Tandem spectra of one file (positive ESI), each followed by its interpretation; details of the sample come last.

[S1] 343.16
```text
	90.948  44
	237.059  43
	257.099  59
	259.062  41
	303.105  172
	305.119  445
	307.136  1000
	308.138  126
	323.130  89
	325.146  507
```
Probably not a sample metabolite as such: iron adduct ion, FeC16H32N2Cl+. Retention 3.7 min.

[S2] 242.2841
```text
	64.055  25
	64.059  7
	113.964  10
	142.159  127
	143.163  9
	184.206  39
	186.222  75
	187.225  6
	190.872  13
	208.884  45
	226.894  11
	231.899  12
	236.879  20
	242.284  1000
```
Low-mass fragments fit 142.159 C9H20N+. Retention 3.7 min.

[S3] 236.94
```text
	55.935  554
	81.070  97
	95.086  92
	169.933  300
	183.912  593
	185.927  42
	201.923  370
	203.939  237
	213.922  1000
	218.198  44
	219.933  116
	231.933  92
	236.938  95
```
Likely inorganic or metal-containing ion. Retention 3.7 min.

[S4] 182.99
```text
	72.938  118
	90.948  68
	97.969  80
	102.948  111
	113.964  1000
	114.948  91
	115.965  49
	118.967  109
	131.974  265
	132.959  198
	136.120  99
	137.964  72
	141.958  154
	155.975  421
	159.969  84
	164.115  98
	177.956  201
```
Likely inorganic or metal-containing ion. Retention 3.8 min.

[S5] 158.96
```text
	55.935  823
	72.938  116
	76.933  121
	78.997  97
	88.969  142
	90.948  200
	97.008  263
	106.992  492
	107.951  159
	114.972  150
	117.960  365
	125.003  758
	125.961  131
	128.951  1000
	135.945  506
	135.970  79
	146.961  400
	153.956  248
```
Likely inorganic or metal-containing ion. Retention 3.8 min.

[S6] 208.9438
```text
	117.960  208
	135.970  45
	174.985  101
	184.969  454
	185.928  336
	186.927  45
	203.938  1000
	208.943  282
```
Likely inorganic or metal-containing ion. Retention 3.8 min.

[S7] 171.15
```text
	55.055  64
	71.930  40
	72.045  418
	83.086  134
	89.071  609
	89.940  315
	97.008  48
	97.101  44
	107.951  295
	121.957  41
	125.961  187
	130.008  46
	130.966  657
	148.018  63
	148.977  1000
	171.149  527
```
Low-mass fragments fit 89.071 C3H9N2O+, 83.086 C6H11+, 72.045 C3H6NO+. Retention 3.8 min.

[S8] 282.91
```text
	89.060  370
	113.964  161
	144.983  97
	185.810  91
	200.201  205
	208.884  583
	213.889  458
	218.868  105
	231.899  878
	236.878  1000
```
Likely inorganic or metal-containing ion. Retention 3.8 min.

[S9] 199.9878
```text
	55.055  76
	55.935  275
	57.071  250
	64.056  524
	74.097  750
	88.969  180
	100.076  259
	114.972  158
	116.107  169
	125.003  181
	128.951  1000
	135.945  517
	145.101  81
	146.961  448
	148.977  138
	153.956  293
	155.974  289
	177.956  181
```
Probably not a sample metabolite as such: iron adduct ion, FeC5H8N2O3+. Retention 3.8 min.

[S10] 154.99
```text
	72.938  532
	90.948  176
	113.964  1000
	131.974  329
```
Likely inorganic or metal-containing ion. Retention 3.8 min.

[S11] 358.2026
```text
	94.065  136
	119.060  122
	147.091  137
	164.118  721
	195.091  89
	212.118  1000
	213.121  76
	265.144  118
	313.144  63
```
Low-mass fragments fit 164.118 C9H14N3+, 119.060 C7H7N2+, 94.065 C6H8N+. Retention 3.8 min.

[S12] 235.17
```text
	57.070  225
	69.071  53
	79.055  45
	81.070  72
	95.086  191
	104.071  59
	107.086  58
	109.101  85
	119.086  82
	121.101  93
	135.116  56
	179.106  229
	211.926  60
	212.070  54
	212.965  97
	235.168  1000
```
Low-mass fragments fit 119.086 C9H11+, 109.101 C8H13+, 107.086 C8H11+, 95.086 C7H11+, 81.070 C6H9+, 79.055 C6H7+. Retention 3.8 min.

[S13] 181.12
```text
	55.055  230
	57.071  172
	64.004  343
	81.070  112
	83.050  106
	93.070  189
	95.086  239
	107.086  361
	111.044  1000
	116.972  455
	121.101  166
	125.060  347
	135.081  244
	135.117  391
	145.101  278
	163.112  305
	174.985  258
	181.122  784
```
Low-mass fragments fit 135.081 C9H11O+, 107.086 C8H11+. Retention 3.9 min.

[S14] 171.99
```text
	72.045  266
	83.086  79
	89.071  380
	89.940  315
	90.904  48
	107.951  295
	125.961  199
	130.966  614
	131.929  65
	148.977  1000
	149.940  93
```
Likely inorganic or metal-containing ion. Retention 3.9 min.

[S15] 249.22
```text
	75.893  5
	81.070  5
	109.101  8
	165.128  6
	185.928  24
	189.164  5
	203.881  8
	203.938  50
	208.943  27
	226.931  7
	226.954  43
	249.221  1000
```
Low-mass fragments fit 165.128 C11H17O+, 109.101 C8H13+, 81.070 C6H9+. Retention 3.9 min.

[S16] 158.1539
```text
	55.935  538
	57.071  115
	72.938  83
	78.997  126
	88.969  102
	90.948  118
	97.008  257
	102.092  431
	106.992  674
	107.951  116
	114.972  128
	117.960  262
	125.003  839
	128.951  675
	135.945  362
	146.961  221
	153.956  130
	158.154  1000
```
Low-mass fragments fit 102.092 C5H12NO+. Retention 3.9 min.

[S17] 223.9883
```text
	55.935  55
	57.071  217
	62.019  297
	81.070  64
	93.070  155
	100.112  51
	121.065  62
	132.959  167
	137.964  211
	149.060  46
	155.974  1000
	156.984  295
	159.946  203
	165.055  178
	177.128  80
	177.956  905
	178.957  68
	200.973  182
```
Likely inorganic or metal-containing ion. Retention 3.9 min.

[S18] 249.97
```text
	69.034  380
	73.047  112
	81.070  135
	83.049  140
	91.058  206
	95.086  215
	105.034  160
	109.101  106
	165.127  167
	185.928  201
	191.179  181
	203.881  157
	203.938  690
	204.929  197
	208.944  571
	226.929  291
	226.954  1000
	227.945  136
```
Not annotated. Retention 4.0 min.

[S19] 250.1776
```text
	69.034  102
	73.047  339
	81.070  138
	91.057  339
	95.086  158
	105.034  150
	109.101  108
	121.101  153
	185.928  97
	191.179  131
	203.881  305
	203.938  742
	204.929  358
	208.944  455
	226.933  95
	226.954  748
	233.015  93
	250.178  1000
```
Low-mass fragments fit 109.101 C8H13+, 95.086 C7H11+, 81.070 C6H9+, 69.034 C4H5O+. Retention 4.0 min.

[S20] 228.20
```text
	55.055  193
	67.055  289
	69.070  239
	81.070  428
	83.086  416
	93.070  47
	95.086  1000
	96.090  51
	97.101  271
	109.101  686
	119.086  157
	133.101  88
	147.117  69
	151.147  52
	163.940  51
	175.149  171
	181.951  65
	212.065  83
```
Unknown. Retention 4.0 min.

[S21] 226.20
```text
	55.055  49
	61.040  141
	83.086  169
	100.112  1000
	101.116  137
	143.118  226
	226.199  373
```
[M+H]+ of C13H24N2O: Dicyclohexylurea, O=C(NC1CCCCC1)NC1CCCCC1. Likely class: Organic carbonic acids and derivatives. The selected precursor is its M+1 isotope peak. Retention 4.0 min.

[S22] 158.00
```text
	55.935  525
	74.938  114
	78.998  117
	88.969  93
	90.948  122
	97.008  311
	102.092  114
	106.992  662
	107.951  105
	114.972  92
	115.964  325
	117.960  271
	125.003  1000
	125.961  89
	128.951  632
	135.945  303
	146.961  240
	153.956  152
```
Likely inorganic or metal-containing ion. Retention 4.0 min.

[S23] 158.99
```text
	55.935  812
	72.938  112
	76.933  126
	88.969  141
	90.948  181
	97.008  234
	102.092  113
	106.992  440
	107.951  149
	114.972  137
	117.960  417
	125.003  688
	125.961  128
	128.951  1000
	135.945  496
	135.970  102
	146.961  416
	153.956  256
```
Likely inorganic or metal-containing ion. Retention 4.0 min.

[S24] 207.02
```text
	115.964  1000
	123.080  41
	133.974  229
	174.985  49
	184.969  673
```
Likely inorganic or metal-containing ion. Retention 4.0 min.

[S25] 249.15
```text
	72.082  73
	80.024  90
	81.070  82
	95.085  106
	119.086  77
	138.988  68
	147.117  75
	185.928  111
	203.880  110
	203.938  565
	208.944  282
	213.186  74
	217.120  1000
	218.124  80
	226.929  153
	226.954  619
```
Low-mass fragments fit 147.117 C11H15+, 119.086 C9H11+, 95.085 C7H11+, 81.070 C6H9+. Retention 4.0 min.

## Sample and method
Species: Euphorbiaceae
Mass spectrometer: Q-Exactive Plus
Preparation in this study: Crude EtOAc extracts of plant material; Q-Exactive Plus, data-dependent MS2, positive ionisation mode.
Setting: New Caledonia
Material: plant crude extract
Method: Q-Exactive Plus, ddMS2, positive mode
Extract: ethyl acetate
Title: New Caledonian Euphorbiaceae part1
Repository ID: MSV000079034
